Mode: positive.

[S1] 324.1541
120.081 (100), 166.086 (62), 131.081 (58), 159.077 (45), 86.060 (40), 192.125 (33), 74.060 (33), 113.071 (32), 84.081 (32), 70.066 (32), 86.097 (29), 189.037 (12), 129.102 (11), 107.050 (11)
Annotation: Tentatively Gly-Thr-Phe, CC(O)C(NC(=O)CN)C(=O)NC(Cc1ccccc1)C(=O)O or a related isomer (C15H21N3O5, [M+H]+). Confidence 0.60. Eluted at 1.1 min.
Fragment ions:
70.066 = C4H8N+
74.060 = C3H8NO+
84.081 = C5H10N+
86.060 = C4H8NO+
86.097 = C5H12N+
107.050 = C7H7O+
113.071 = C5H9N2O+
120.081 = C8H10N+
129.102 = C6H13N2O+
131.081 = C5H11N2O2+
159.077 = C6H11N2O3+
166.086 = C9H12NO2+
192.125 = C11H16N2O+•
Structure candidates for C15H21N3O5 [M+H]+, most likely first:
Gly-Thr-Phe, CC(O)C(NC(=O)CN)C(=O)NC(Cc1ccccc1)C(=O)O (0.60)
Thr-Gly-Phe, CC(O)C(N)C(=O)NCC(=O)NC(Cc1ccccc1)C(=O)O (0.05)
other (0.35)

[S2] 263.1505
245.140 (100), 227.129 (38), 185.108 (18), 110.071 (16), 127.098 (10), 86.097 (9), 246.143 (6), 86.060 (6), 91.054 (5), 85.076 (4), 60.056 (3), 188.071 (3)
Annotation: Losses from the precursor: H2O to 245.140, 2 H2O to 227.129. Tentative formulas, best first: C13H19N4O2+ (90% of fragment height). The first would be C13H18N4O2 as [M+H]+. Assuming C13H19N4O2+: peaks explained: 245.140 C13H17N4O+, 227.129 C13H15N4+, 185.108 C12H13N2+, 127.098 C5H11N4+, 110.071 C5H8N3+, 91.054 C7H7+, 86.097 C5H12N+, 86.060 C4H8NO+, 85.076 C4H9N2+. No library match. Eluted at 1.1 min.

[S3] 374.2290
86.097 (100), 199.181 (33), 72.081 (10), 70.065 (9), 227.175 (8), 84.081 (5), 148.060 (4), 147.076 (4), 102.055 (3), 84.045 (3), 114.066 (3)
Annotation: Tentatively Ile-Ile-Glu, CCC(C)C(N)C(=O)NC(C(=O)NC(CCC(=O)O)C(=O)O)C(C)CC or a related isomer (C17H31N3O6, [M+H]+). Confidence 0.51. Eluted at 1.1 min.
Fragment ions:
70.065 = C4H8N+
72.081 = C4H10N+
84.081 = C5H10N+
86.097 = C5H12N+
148.060 = C5H10NO4+
199.181 = C11H23N2O+
227.175 = C12H23N2O2+
Structure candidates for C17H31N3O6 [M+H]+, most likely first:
Ile-Ile-Glu, CCC(C)C(N)C(=O)NC(C(=O)NC(CCC(=O)O)C(=O)O)C(C)CC (0.16)
Leu-Leu-Glu, CC(C)CC(N)C(=O)NC(CC(C)C)C(=O)NC(CCC(=O)O)C(=O)O (0.10)
Ile-Leu-Glu, CCC(C)C(N)C(=O)NC(CC(C)C)C(=O)NC(CCC(=O)O)C(=O)O (0.07)
Leu-Ile-Glu, CCC(C)C(NC(=O)C(N)CC(C)C)C(=O)NC(CCC(=O)O)C(=O)O (0.05)
other (0.62)

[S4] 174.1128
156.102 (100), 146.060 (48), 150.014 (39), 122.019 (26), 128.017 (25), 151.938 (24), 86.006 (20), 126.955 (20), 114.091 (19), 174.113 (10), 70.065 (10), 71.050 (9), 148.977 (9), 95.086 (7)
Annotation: C8H16NO3+; most likely C8H15NO3 as [M+H]+. No structure assigned. Some main peaks are unassigned, so the spectrum may be mixed. Eluted at 1.1 min.

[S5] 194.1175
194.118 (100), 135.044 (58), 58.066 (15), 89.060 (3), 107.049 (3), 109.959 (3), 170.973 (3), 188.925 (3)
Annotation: [M]+ of C11H16NO2; best candidate, uncertain: (4-carboxyphenyl)methyl-trimethylazanium, C[N+](C)(C)Cc1ccc(C(=O)O)cc1. Confidence 0.56. Eluted at 1.1 min.
Fragment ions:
58.066 = C3H8N+
107.049 = C7H7O+ loss of C4H9NO
135.044 = C8H7O2+ loss of C3H9N
194.118 = precursor
Structure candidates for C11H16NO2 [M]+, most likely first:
(4-carboxyphenyl)methyl-trimethylazanium, C[N+](C)(C)Cc1ccc(C(=O)O)cc1 (0.56)
(3-carboxyphenyl)methyl-trimethylazanium, C[N+](C)(C)Cc1cccc(C(=O)O)c1 (0.06)
other (0.38)

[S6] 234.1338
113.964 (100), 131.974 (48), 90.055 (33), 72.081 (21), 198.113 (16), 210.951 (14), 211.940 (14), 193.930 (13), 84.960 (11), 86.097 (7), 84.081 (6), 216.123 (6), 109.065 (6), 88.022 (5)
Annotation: The ion is C10H20NO5+. This scan alone may not settle the call. Some main peaks are unassigned, so the spectrum may be mixed. Eluted at 1.1 min.

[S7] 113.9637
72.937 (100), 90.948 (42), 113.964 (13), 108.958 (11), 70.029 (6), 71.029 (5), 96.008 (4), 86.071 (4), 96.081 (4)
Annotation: Likely iron adduct ion: FeC2H4NO+. Confidence 0.97. Eluted at 1.1 min.

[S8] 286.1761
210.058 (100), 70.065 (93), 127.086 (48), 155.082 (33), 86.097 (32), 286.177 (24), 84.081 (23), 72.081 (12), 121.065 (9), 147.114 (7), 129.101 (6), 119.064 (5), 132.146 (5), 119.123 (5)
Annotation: C13H24N3O4+; most likely C13H23N3O4 as [M+H]+. No structure assigned. Confidence 0.94. Eluted at 1.2 min.
Fragment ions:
70.065 = C4H8N+
72.081 = C4H10N+
84.081 = C5H10N+
86.097 = C5H12N+
121.065 = C8H9O+
127.086 = C6H11N2O+
155.082 = C7H11N2O2+
286.177 = precursor
Structure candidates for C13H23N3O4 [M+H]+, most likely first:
Gly-Pro-Ile, CCC(C)C(NC(=O)C1CCCN1C(=O)CN)C(=O)O (0.15)
Gly-Pro-Leu, CC(C)CC(NC(=O)C1CCCN1C(=O)CN)C(=O)O (0.10)
other (0.75)
